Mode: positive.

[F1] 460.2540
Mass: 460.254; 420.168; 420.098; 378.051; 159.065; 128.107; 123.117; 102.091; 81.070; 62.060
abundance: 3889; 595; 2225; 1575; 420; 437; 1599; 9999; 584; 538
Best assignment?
Likely formula C22H37NO9 ([M+H]+, ion C22H38NO9+). This scan alone may not settle the call. Retention 3.3 min.
Annotated peaks: 460.254 precursor | 159.065 C7H11O4+ | 128.107 C7H14NO+ | 123.117 C9H15+ | 102.091 C5H12NO+ | 81.070 C6H9+ | 62.060 C2H8NO+
Chance of each structure for C22H37NO9 [M+H]+: COC(=O)CCC(=O)OCCOC(=O)CCC(=O)OCCN1C(C)(C)CC(O)CC1(C)C (in silico) (13%) | something else (87%)

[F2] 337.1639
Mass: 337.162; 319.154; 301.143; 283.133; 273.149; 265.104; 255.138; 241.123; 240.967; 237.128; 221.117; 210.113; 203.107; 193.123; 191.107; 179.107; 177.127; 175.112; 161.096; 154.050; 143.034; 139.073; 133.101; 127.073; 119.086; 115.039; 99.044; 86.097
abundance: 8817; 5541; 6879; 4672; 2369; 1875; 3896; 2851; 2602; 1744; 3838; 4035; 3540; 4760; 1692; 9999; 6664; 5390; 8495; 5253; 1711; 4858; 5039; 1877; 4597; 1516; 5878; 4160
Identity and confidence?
Neutral losses: H2O to 319.154, 2 H2O to 301.143, 3 H2O to 283.133, C6H10O5 to 175.112. Low-mass fragments fit 143.034 C6H7O4+, 133.101 C10H13+, 119.086 C9H11+, 115.039 C5H7O3+, 99.044 C5H7O2+, 86.097 C5H12N+. Possible markers: 86.097 (leucine or isoleucine immonium). Retention 3.3 min.

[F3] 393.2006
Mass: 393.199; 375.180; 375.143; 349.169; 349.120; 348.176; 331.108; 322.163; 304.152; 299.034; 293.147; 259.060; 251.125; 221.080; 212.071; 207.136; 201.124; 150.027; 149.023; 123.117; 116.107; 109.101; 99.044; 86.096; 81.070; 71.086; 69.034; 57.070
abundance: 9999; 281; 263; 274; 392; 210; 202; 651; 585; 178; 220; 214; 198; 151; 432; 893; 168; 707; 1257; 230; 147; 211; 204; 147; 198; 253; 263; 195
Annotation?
Ion formula probably C18H30N2NaO6+. This scan alone may not settle the call. Retention 3.3 min.
Annotated peaks: 393.199 precursor | 322.163 C15H25NNaO5+ loss of C3H5NO | 304.152 C15H23NNaO4+ loss of C3H7NO2 | 293.147 C13H22N2NaO4+ loss of C5H8O2 | 221.080 C12H13O4+ loss of C6H17N2NaO2 | 212.071 C13H10NO2+ loss of C5H20NNaO4 | 207.136 C11H20NaO2+ loss of C7H10N2O4 | 201.124 C12H18NaO+ loss of C6H12N2O5 | 149.023 C8H5O3+ | 123.117 C9H15+ | 116.107 C6H14NO+ | 109.101 C8H13+ | 99.044 C5H7O2+ | 86.096 C5H12N+ | 81.070 C6H9+ | 71.086 C5H11+ | 69.034 C4H5O+ | 57.070 C4H9+

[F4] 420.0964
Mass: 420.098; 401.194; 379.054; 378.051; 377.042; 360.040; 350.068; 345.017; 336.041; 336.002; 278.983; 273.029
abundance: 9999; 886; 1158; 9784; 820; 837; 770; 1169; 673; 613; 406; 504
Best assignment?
Likely iron adduct ion: FeC18H24N2O6+. Retention 3.4 min.

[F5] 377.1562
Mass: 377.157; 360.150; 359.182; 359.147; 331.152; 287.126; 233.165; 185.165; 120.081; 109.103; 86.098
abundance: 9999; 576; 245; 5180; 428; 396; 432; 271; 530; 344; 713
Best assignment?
Neutral losses: H2O to 359.147. Low-mass fragments fit 120.081 C8H10N+. Retention 3.4 min.

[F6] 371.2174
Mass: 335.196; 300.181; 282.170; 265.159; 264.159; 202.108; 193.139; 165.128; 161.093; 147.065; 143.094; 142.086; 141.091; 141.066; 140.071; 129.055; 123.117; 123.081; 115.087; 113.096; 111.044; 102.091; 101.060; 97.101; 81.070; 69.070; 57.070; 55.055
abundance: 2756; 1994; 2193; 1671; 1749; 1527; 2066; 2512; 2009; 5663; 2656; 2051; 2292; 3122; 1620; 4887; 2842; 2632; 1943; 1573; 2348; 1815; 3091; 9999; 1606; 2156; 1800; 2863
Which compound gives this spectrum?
Ion formula probably C18H31N2O6+. This ion alone may not settle the call. Retention 3.4 min.
Annotated peaks: 335.196 C18H27N2O4+ loss of 2 H2O | 300.181 C15H26NO5+ loss of C3H5NO | 282.170 C15H24NO4+ loss of C3H7NO2 | 264.159 C15H22NO3+ loss of C3H9NO3 | 202.108 C9H16NO4+ loss of C9H15NO2 | 165.128 C11H17O+ | 161.093 C6H13N2O3+ | 147.065 C6H11O4+ | 142.086 C7H12NO2+ | 141.091 C8H13O2+ | 141.066 C6H9N2O2+ | 140.071 C7H10NO2+ | 129.055 C6H9O3+ | 123.117 C9H15+ | 123.081 C8H11O+ | 115.087 C5H11N2O+ | 113.096 C7H13O+ | 111.044 C6H7O2+ | 102.091 C5H12NO+ | 101.060 C5H9O2+ | 97.101 C7H13+ | 81.070 C6H9+ | 69.070 C5H9+ | 57.070 C4H9+ | 55.055 C4H7+

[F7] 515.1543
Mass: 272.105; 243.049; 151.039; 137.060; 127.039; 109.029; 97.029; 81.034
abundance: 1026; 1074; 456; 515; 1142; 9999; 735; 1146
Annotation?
Low-mass fragments fit 137.060 C8H9O2+, 127.039 C6H7O3+, 109.029 C6H5O2+, 97.029 C5H5O2+, 81.034 C5H5O+. Retention 3.4 min.

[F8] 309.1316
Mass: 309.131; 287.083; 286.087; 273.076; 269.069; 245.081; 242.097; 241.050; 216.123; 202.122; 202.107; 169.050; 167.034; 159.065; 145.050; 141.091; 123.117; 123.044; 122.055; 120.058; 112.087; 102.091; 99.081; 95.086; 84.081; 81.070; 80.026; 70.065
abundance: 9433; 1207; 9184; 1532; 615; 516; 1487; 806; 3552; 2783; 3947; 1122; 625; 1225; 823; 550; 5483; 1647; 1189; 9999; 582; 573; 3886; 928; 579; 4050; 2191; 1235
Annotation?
Low-mass fragments fit 169.050 C8H9O4+, 159.065 C7H11O4+, 145.050 C6H9O4+, 141.091 C8H13O2+, 123.117 C9H15+, 123.044 C7H7O2+, 112.087 C5H10N3+, 102.091 C5H12NO+, 99.081 C6H11O+, 95.086 C7H11+, 84.081 C5H10N+, 81.070 C6H9+, 70.065 C4H8N+. Retention 3.4 min.

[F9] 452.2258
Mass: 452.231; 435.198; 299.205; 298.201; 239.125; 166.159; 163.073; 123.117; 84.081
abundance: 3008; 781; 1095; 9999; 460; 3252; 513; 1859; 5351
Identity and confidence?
Tentatively COC(=O)CCC(=O)OCCN1C(C)(C)CC(OC(=O)CCC(=O)OC)CC1(C)C (C21H35NO8, [M+Na]+). Retention 3.4 min.
Annotated peaks: 452.231 precursor | 435.198 C21H32NaO8+ loss of NH3 | 298.201 C16H28NO4+ loss of C5H7NaO4 | 239.125 C11H20NaO4+ | 166.159 C11H20N+ | 163.073 C8H12NaO2+ | 123.117 C9H15+ | 84.081 C5H10N+
Chance of each structure for C21H35NO8 [M+Na]+: COC(=O)CCC(=O)OCCN1C(C)(C)CC(OC(=O)CCC(=O)OC)CC1(C)C (52%) | something else (48%)

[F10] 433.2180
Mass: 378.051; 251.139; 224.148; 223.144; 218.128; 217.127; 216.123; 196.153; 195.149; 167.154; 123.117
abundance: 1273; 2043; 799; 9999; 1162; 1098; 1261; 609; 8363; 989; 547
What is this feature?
Low-mass fragments fit 167.154 C10H19N2+, 123.117 C9H15+. Retention 3.4 min.

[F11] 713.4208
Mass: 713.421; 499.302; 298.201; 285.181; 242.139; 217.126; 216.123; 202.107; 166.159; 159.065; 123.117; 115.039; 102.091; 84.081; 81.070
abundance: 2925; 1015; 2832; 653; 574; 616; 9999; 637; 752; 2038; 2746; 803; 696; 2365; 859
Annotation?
Ion formula probably C36H61N2O12+. Retention 3.5 min.
Annotated peaks: 713.421 precursor | 499.302 C25H43N2O8+ | 298.201 C16H28NO4+ | 285.181 C14H25N2O4+ | 242.139 C12H20NO4+ | 216.123 C10H18NO4+ | 202.107 C9H16NO4+ | 166.159 C11H20N+ | 159.065 C7H11O4+ | 123.117 C9H15+ | 115.039 C5H7O3+ | 102.091 C5H12NO+ | 84.081 C5H10N+ | 81.070 C6H9+

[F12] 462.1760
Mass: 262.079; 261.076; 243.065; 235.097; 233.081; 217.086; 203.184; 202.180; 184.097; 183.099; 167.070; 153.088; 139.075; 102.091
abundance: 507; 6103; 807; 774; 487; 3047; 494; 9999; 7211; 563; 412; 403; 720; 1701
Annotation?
Likely formula C23H27NO9 ([M+H]+, ion C23H28NO9+). Retention 3.5 min.
Annotated peaks: 261.076 C14H13O5+ | 243.065 C14H11O4+ | 235.097 C13H15O4+ | 233.081 C13H13O4+ | 217.086 C13H13O3+ | 184.097 C9H14NO3+ | 167.070 C9H11O3+ | 139.075 C8H11O2+ | 102.091 C5H12NO+

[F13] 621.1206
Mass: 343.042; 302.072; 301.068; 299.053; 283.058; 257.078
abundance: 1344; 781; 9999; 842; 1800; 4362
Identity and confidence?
Ion formula probably C29H26NaO14+. This ion alone may not settle the call. Retention 3.5 min.
Annotated peaks: 343.042 C15H12NaO8+ | 301.068 C14H14NaO6+ | 299.053 C14H12NaO6+ | 283.058 C14H12NaO5+ | 257.078 C13H14NaO4+

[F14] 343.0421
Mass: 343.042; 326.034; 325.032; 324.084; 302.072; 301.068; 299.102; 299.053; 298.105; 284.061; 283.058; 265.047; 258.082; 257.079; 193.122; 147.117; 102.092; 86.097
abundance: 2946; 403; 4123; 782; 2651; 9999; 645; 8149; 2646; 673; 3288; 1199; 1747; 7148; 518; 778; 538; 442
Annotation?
Likely formula C15H12O8 ([M+Na]+, ion C15H12NaO8+). Some main peaks are unassigned, so the spectrum may be mixed. Retention 3.5 min.

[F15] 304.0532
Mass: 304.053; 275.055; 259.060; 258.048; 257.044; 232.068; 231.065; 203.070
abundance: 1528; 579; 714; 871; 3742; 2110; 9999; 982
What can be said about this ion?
Ion formula probably C15H11O7+. The selected precursor is its M+1 isotope peak. Retention 3.5 min.

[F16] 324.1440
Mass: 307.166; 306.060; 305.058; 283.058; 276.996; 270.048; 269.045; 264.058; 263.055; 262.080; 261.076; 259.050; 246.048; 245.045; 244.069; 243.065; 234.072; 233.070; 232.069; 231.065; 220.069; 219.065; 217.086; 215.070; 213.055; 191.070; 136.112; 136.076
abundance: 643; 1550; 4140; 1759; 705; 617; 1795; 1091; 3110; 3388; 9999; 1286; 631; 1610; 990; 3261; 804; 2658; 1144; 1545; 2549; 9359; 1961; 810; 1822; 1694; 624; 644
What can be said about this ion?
Ion formula probably C16H22NO6+. Retention 3.5 min.
Annotated peaks: 261.076 C14H13O5+ loss of C2H9NO | 243.065 C14H11O4+ loss of C2H11NO2 | 231.065 C13H11O4+ loss of C3H11NO2 | 219.065 C12H11O4+ loss of C4H11NO2 | 217.086 C13H13O3+ loss of C3H9NO3 | 215.070 C13H11O3+ loss of C3H11NO3 | 213.055 C13H9O3+ loss of C3H13NO3 | 191.070 C11H11O3+ loss of C5H11NO3

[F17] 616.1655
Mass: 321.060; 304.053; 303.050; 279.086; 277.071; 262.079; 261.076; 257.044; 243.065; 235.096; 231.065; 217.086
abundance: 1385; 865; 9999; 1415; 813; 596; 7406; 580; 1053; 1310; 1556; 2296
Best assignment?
Likely formula C29H26O14 ([M+NH4]+, ion C29H30NO14+). This scan alone may not settle the call. Retention 3.5 min.
Annotated peaks: 321.060 C15H13O8+ | 303.050 C15H11O7+ | 279.086 C14H15O6+ | 277.071 C14H13O6+ | 261.076 C14H13O5+ | 257.044 C14H9O5+ | 243.065 C14H11O4+ | 235.096 C13H15O4+ | 231.065 C13H11O4+ | 217.086 C13H13O3+

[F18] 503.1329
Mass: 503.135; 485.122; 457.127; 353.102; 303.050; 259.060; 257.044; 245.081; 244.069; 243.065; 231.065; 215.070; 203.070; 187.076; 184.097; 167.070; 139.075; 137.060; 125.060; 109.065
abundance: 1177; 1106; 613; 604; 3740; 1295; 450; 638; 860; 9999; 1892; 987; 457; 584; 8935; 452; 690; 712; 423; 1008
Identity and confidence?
Likely formula C28H22O9 ([M+H]+, ion C28H23O9+). Retention 3.5 min.
Annotated peaks: 503.135 precursor | 485.122 C28H21O8+ loss of H2O | 457.127 C27H21O7+ loss of CH2O2 | 353.102 C20H17O6+ loss of C8H6O3 | 303.050 C15H11O7+ | 259.060 C14H11O5+ | 257.044 C14H9O5+ | 245.081 C14H13O4+ | 243.065 C14H11O4+ | 231.065 C13H11O4+ | 215.070 C13H11O3+ | 203.070 C12H11O3+ | 187.076 C12H11O2+ | 167.070 C9H11O3+ | 139.075 C8H11O2+ | 137.060 C8H9O2+ | 125.060 C7H9O2+ | 109.065 C7H9O+

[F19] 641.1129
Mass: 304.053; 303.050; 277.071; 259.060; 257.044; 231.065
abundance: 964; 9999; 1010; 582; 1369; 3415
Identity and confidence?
Ion formula probably C30H25O16+. Retention 3.5 min.
Annotated peaks: 303.050 C15H11O7+ | 277.071 C14H13O6+ | 259.060 C14H11O5+ | 257.044 C14H9O5+ | 231.065 C13H11O4+

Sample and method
Source: Alternaria
Instrument: Q Exactive
Material: fungal culture extract
Extract: ethyl acetate
Method: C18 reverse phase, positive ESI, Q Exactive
Time: 3 weeks
Title: Chemical and Genetic Fungal Diversity
Tags: LCMS, ALTERNARIA
MassIVE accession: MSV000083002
